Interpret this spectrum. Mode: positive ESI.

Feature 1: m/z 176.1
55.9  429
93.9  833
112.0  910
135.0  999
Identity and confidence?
Reads as inorganic or metal-containing ion. This scan alone may not settle the call. (p = 0.77). Eluted at 212 s.

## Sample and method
Acquired on: ABI Sciex 5600 TripleTOF
Study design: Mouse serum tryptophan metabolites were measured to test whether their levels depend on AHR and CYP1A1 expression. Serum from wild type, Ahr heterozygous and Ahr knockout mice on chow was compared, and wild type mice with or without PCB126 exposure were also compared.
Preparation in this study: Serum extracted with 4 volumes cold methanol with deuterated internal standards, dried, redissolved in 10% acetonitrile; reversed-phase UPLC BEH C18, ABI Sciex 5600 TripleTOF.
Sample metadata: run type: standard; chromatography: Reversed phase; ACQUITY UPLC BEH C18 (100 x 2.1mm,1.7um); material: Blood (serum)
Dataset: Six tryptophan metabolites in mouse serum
